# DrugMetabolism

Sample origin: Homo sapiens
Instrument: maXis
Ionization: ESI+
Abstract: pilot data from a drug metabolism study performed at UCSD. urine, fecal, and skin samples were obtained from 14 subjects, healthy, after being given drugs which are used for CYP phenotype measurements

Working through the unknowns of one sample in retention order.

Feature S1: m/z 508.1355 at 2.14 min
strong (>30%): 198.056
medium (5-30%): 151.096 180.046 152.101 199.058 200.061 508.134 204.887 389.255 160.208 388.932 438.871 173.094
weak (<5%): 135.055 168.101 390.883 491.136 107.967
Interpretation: Best ion formula, uncertain: C22H26N3O9S+.
Possible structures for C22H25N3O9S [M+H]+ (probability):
COc1c(C)cnc(CS(=O)c2nc3ccc(OC4OC(C(=O)O)C(O)C(O)C4O)cc3[nH]2)c1C (in silico) 0.14
something else 0.86
Fragment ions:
m/z 508.134 C22H26N3O9S+ precursor
m/z 180.046 C9H10NOS+
m/z 168.101 C9H14NO2+
m/z 152.101 C4H14N3O3+
m/z 151.096 C6H15O4+
m/z 135.055 C7H7N2O+

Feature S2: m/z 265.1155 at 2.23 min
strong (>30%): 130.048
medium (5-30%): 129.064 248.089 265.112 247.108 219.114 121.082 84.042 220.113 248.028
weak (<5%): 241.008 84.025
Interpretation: Likely Phenylacetylglutamine, NC(=O)CCC(NC(=O)Cc1ccccc1)C(=O)O (C13H16N2O4, [M+H]+).
Possible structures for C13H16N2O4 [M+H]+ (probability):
Phenylacetylglutamine, NC(=O)CCC(NC(=O)Cc1ccccc1)C(=O)O 0.73
something else 0.27
Fragment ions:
m/z 248.089 C13H14NO4+ (loss of NH3)
m/z 247.108 C13H15N2O3+ (loss of H2O)
m/z 219.114 C12H15N2O2+ (loss of CH2O2)
m/z 130.048 C5H8NO3+ (*C(CCC(N)=O)C(=O)O)
m/z 129.064 C5H9N2O2+

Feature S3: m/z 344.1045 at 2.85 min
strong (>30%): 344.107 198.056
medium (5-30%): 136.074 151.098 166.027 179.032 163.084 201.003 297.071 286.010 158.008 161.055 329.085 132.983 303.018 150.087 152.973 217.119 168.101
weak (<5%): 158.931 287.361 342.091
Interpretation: Best ion formula, uncertain: C17H18N3O3S+. This scan alone may not settle the call.
Fragment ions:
m/z 344.107 C17H18N3O3S+ precursor
m/z 297.071 C16H13N2O2S+ (loss of CH5NO)
m/z 168.101 C9H14NO2+
m/z 163.084 C9H11N2O+
m/z 136.074 C8H10NO+

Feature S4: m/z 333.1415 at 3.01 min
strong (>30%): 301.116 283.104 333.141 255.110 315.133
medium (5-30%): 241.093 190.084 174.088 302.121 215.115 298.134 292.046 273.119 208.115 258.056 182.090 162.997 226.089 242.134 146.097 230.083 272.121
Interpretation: Best ion formula, uncertain: C17H21N2O5+. This spectrum alone may not be enough to confirm it.
Fragment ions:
m/z 333.141 C17H21N2O5+ precursor
m/z 315.133 C17H19N2O4+ (loss of H2O)
m/z 301.116 C16H17N2O4+ (loss of CH4O)
m/z 283.104 C16H15N2O3+ (loss of CH6O2)
m/z 273.119 C15H17N2O3+ (loss of C2H4O2)
m/z 255.110 C15H15N2O2+ (loss of C2H6O3)
m/z 190.084 C11H12NO2+
m/z 146.097 C10H12N+

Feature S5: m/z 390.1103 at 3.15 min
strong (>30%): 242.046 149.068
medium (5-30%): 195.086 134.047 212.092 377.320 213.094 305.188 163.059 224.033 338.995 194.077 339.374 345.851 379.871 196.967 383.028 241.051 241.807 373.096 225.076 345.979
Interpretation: Likely COC(=O)c1cnc(CS(=O)c2nc3ccc(OC)cc3[nH]2)c(C)c1OC (C18H19N3O5S, [M+H]+).
Possible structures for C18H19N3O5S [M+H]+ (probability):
COC(=O)c1cnc(CS(=O)c2nc3ccc(OC)cc3[nH]2)c(C)c1OC 0.73
something else 0.27
Fragment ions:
m/z 194.077 C5H12N3O5+
m/z 163.059 C6H11O5+

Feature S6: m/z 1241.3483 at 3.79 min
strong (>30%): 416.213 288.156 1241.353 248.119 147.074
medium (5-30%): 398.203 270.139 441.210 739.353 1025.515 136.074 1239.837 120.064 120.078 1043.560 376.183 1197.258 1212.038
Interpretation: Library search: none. Formula: undetermined. Low-mass fragments fit 147.074 C5H11N2O3+, 120.064 C4H10NO3+.

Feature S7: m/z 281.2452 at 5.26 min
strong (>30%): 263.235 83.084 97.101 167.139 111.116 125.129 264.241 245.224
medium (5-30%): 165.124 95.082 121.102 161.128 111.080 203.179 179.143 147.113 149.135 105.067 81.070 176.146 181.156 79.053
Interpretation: Ion C18H33O2+, likely [M+H]+ of C18H32O2; structure open.

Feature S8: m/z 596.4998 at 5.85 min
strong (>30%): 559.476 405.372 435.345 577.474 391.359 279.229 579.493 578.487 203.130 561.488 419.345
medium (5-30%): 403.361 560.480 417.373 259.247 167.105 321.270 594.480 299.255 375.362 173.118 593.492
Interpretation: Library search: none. Formula: undetermined. Neutral losses: H2O to 578.487.

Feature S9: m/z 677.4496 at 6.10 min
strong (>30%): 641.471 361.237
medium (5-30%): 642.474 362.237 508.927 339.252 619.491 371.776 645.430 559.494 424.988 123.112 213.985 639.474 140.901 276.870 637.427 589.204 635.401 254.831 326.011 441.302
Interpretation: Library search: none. Formula: undetermined. Neutral losses: HCl to 641.471, C3H6 to 635.401.

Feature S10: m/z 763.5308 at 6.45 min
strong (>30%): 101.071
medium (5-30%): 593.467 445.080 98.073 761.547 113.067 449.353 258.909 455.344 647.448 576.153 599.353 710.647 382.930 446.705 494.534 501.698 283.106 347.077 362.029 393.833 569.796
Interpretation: Tentatively the lipid SM 38:7;O3 (C43H75N2O7P, [M+H]+). This scan alone may not settle the call.
Fragment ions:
m/z 647.448 C37H64N2O5P+
m/z 101.071 C4H9N2O+
